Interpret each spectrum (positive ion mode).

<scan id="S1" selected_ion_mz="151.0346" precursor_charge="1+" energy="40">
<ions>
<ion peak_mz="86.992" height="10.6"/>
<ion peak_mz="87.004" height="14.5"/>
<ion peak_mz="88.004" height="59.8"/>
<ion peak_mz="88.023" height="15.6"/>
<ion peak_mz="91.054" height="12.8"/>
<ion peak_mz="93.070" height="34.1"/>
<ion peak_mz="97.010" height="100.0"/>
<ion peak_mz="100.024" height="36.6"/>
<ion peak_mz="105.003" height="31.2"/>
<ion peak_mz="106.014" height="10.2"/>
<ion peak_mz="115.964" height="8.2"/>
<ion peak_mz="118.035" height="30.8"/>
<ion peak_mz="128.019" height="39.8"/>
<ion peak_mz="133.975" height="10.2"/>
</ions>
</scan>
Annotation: Likely magnesium adduct ion: MgC5H7N2O2+. This scan alone may not settle the call. RT = 10.2 min

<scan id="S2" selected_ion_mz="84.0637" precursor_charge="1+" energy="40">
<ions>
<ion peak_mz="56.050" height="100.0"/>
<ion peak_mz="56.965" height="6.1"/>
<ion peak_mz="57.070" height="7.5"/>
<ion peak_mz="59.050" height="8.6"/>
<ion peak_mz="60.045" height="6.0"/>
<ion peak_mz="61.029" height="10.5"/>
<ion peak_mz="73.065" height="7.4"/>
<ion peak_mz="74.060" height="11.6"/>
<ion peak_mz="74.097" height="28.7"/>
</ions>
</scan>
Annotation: Ion formula C4H7N2+; adduct and structure open. What was isolated is the M+1 isotope of that ion. The spectrum may be mixed. RT = 10.2 min

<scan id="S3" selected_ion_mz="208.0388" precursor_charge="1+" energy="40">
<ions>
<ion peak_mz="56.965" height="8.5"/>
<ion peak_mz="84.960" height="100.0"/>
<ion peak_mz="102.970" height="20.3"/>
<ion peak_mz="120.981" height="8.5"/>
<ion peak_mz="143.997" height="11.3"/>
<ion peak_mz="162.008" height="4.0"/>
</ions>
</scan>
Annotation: Likely inorganic or metal-containing ion. RT = 10.3 min

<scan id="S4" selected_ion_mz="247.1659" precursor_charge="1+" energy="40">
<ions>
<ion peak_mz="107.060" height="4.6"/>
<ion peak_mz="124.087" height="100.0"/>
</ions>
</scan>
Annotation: Ion formula C12H19N6+; adduct and structure open. This scan alone may not settle the call. RT = 10.3 min.
Peaks:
  124.087 = C6H10N3+
  107.060 = C6H7N2+

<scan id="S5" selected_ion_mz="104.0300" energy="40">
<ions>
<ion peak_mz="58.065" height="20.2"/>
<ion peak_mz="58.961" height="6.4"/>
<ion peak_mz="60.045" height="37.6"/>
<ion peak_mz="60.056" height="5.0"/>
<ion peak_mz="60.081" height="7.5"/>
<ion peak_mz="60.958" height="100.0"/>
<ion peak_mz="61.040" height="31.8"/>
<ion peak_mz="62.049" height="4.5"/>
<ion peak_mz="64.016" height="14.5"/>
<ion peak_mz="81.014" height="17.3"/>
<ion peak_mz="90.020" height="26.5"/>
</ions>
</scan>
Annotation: No annotation. RT = 10.3 min

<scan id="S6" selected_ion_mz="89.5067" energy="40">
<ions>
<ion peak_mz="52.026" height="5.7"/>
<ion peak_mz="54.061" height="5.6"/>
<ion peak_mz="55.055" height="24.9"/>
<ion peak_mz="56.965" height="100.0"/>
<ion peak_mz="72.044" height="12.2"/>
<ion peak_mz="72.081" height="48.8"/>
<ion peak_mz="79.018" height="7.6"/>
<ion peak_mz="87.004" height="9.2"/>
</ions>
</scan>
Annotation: Unknown. RT = 10.3 min

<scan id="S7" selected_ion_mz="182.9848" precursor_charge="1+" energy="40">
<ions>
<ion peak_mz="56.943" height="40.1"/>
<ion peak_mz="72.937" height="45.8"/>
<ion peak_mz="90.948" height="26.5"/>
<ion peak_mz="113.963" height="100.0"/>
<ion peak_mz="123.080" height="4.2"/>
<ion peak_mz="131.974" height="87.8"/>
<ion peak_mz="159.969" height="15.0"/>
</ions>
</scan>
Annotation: Likely inorganic or metal-containing ion. RT = 10.3 min

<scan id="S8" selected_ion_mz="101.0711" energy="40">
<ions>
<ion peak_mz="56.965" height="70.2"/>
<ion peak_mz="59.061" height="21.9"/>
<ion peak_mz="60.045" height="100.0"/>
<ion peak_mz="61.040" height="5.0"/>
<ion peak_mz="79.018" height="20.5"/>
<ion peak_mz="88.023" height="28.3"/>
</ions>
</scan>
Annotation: Ion formula probably C4H9N2O+. This scan alone may not settle the call. RT = 10.3 min.
Peaks:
  60.045 = C2H6NO+
  59.061 = C2H7N2+

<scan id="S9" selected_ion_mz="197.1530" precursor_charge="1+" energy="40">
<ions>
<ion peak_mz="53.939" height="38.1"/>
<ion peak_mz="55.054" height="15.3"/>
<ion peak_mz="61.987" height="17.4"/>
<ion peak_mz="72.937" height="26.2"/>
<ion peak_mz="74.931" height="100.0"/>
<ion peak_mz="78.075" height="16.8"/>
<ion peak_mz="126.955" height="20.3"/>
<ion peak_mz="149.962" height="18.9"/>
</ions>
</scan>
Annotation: Ion formula probably C12H21O2+. Another ion of the same compound would help confirm this. Some main peaks are unassigned, so the spectrum may be mixed. The spectrum may be mixed. RT = 10.3 min

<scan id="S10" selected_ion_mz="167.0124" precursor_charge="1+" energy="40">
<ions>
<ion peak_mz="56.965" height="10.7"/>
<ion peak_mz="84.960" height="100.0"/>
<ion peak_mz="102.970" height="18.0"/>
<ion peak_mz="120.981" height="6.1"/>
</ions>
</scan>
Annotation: Likely inorganic or metal-containing ion. RT = 10.3 min

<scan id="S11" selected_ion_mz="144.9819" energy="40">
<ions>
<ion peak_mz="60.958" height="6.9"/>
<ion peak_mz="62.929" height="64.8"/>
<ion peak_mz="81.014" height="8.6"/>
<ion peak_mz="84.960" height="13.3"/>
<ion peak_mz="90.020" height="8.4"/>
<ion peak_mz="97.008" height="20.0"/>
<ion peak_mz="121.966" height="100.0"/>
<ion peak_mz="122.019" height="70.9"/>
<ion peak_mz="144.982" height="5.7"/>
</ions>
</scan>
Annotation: Likely inorganic or metal-containing ion. RT = 10.3 min

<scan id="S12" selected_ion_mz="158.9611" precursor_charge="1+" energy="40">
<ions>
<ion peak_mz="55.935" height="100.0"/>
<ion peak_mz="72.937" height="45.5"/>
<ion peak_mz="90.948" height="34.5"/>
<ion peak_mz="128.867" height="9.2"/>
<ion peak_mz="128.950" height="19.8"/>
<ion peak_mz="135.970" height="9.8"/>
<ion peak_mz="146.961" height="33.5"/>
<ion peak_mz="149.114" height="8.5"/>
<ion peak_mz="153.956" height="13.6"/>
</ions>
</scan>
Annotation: Likely inorganic or metal-containing ion. RT = 10.4 min

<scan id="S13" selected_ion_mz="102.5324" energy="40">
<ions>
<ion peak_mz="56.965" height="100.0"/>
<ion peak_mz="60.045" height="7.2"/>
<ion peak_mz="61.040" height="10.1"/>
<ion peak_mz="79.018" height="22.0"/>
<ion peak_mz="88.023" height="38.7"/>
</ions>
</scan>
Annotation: No annotation. The spectrum may be mixed. RT = 10.4 min

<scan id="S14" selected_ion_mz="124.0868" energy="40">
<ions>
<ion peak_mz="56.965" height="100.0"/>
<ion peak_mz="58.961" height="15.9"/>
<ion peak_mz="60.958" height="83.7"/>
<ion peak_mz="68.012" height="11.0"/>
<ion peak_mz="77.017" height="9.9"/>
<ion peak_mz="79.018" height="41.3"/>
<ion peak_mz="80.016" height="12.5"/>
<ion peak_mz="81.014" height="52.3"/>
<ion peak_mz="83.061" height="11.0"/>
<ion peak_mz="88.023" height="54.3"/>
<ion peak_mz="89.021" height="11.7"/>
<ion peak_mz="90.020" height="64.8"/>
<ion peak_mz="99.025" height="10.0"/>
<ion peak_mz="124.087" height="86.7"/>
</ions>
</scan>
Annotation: Ion formula probably C6H10N3+. The call may need more than this one scan. Some main peaks are unassigned, so the spectrum may be mixed. RT = 10.4 min

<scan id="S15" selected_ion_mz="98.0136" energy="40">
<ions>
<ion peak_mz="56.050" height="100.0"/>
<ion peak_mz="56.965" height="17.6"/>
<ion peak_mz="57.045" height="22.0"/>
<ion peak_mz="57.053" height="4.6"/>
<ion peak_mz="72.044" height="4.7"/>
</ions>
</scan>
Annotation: Unknown. The spectrum may be mixed. RT = 10.4 min

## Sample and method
Source: Canis lupus familiaris
Instrument: Thermo Q Exactive Orbitrap
This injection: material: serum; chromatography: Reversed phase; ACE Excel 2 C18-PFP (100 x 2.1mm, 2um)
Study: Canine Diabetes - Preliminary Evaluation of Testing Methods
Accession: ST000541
